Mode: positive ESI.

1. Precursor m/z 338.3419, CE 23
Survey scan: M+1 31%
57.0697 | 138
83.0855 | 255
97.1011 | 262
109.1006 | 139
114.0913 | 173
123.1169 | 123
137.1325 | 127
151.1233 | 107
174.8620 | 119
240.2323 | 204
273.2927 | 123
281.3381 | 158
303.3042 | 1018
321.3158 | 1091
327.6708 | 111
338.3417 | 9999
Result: A weak lead: FA 22:1 amide, C22H43NO, [M+H]+. RT = 400 s.
Fragment ions: 57.0697 C4H9+ | 83.0855 C6H11+ | 97.1011 C7H13+ | 109.1006 C8H13+ | 114.0913 C6H12NO+ | 123.1169 C9H15+ | 137.1325 C10H17+ | 240.2323 C15H30NO+ (C7H14 lost) | 303.3042 C22H39+ (H2O + NH3 lost) | 321.3158 C22H41O+ (NH3 lost) | 338.3417 precursor

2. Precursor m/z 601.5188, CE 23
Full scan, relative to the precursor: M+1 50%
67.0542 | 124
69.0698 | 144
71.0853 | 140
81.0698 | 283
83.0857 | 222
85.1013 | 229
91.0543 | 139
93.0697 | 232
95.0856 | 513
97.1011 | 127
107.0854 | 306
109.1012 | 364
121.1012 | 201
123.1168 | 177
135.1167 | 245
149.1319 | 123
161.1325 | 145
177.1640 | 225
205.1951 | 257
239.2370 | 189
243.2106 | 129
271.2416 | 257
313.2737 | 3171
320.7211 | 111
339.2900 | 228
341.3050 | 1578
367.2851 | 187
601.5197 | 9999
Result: Ion formula probably C39H69O4+. RT = 400 s.
Fragment ions: 69.0698 C5H9+ | 71.0853 C5H11+ | 81.0698 C6H9+ | 83.0857 C6H11+ | 85.1013 C6H13+ | 91.0543 C7H7+ | 93.0697 C7H9+ | 95.0856 C7H11+ | 97.1011 C7H13+ | 107.0854 C8H11+ | 109.1012 C8H13+ | 121.1012 C9H13+ | 123.1168 C9H15+ | 135.1167 C10H15+ | 161.1325 C12H17+ | 177.1640 C13H21+ | 205.1951 C15H25+ | 239.2370 C16H31O+ | 243.2106 C18H27+ | 271.2416 C20H31+ | 313.2737 C19H37O3+ | 339.2900 C21H39O3+ | 341.3050 C21H41O3+ | 367.2851 C22H39O4+ | 601.5197 precursor

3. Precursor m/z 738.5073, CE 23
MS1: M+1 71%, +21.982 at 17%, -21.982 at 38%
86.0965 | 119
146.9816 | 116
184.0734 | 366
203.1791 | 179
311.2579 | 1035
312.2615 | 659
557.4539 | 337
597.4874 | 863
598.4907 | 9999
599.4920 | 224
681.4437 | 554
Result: The ion is C41H73NO8P+. A better scan would help confirm this. RT = 407 s

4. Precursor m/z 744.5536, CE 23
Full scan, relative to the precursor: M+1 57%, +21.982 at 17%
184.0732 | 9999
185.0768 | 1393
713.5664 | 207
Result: C41H79NO8P+; most likely C41H78NO8P as [M+H]+. No structure assigned. RT = 410 s.
Fragment ions: 184.0732 C5H15NO4P+

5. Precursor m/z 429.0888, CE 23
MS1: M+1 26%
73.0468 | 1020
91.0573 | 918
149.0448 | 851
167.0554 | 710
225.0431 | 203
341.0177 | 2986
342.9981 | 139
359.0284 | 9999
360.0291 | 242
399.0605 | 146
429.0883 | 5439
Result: Reads as siloxane background ion. RT = 411 s

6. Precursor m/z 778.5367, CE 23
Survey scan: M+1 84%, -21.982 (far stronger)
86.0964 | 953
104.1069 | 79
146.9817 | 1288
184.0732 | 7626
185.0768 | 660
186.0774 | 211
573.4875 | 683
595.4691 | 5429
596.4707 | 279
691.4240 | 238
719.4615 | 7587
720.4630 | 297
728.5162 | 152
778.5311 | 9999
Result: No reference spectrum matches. No formula scored well. Neutral losses: C3H9N to 719.4615. RT = 414 s

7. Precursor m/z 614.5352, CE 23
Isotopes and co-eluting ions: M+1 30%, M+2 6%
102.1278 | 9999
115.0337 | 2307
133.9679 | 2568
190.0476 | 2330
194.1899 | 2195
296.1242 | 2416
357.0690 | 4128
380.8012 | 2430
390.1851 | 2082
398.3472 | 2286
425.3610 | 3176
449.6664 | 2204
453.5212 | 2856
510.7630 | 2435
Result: Ion formula probably C36H72NO6+. RT = 414 s

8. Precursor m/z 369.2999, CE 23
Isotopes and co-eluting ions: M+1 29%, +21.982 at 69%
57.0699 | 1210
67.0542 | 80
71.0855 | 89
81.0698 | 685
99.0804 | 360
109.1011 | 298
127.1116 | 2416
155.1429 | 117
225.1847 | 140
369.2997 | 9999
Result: Ion formula probably C22H41O4+. RT = 416 s.
Fragment ions: 57.0699 C4H9+ | 81.0698 C6H9+ | 99.0804 C6H11O+ | 109.1011 C8H13+ | 127.1116 C8H15O+ | 155.1429 C10H19O+ | 225.1847 C14H25O2+ | 369.2997 precursor

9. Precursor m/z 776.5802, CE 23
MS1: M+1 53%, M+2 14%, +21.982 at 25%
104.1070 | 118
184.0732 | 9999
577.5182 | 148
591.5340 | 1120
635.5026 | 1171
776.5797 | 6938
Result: A weak lead: PC O-34:2;O2, C42H82NO9P, [M+H]+. RT = 417 s.
Fragment ions: 184.0732 C5H15NO4P+ | 591.5340 C38H71O4+ | 635.5026 C35H72O7P+ | 776.5797 precursor

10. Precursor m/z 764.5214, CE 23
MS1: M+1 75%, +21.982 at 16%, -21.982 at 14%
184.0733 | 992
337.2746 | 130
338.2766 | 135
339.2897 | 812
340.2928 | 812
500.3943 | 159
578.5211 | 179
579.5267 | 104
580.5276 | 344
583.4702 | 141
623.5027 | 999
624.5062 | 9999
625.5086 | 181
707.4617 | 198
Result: The ion is C43H75NO8P+. RT = 419 s

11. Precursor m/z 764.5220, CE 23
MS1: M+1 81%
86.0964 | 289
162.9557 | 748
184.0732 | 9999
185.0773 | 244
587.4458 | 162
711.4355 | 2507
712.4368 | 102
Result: Ion formula probably C43H75NO8P+. RT = 420 s.
Fragment ions: 184.0732 C5H15NO4P+

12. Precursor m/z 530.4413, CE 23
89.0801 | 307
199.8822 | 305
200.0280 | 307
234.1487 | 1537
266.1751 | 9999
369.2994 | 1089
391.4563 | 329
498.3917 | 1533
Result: Ion formula probably C30H60NO6+. RT = 421 s.
Fragment ions: 234.1487 C14H20NO2+ | 266.1751 C15H24NO3+ | 369.2994 C22H41O4+

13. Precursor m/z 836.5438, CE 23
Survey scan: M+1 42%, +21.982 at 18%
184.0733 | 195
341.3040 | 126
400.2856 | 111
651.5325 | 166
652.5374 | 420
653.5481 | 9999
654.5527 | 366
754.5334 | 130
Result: Ion formula probably C46H79NO10P+. RT = 422 s.
Fragment ions: 653.5481 C43H73O4+

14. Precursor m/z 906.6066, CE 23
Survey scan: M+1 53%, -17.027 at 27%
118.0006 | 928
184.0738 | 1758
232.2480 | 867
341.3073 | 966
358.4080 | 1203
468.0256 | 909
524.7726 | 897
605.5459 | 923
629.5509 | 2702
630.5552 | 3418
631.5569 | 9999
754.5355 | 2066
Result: A weak lead: PI 38:3, C47H85O13P, [M+NH4]+. Another ion of the same compound would help confirm this. RT = 423 s.
Fragment ions: 184.0738 C5H15NO4P+ | 629.5509 C41H73O4+

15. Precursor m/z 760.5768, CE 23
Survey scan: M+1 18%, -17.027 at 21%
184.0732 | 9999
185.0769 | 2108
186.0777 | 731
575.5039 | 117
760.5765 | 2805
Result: [M+H]+ of PC 34:2, C42H80NO8P. The selected precursor is its M+2 isotope peak. RT = 423 s

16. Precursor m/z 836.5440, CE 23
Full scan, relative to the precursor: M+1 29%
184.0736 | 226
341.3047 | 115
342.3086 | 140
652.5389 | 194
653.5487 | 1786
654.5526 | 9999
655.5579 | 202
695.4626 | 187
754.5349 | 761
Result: The ion is C46H79NO10P+. A better scan would help confirm this. RT = 424 s

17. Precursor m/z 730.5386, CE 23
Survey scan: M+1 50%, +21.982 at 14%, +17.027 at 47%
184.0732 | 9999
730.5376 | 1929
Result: C40H77NO8P+; most likely C40H76NO8P as [M+H]+. No structure assigned. Likely class: Glycerophospholipids. A better scan would help confirm this. RT = 427 s.
Fragment ions: 184.0732 C5H15NO4P+ | 730.5376 precursor

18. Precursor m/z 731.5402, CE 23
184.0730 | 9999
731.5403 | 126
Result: Probably PC 32:2, C40H76NO8P, as [M+H]+. The selected precursor is its M+1 isotope peak. RT = 427 s

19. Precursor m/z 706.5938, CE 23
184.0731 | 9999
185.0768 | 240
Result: [M+H]+ of SM 34:0;O2, C39H81N2O6P. The selected precursor is its M+1 isotope peak. The spectrum may be mixed. RT = 428 s

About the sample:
Species: Homo sapiens
Mass spectrometer: Thermo Orbitrap Exploris 240
This injection: material: cultured fibroblast cells; strain: HFF-hTERT fibroblasts; time: 24 hours post infection; treatment: mock infection; chromatography: Reversed phase; Phenomenex Kinetex C18 (100 x 2.1mm,2.6um)
Project: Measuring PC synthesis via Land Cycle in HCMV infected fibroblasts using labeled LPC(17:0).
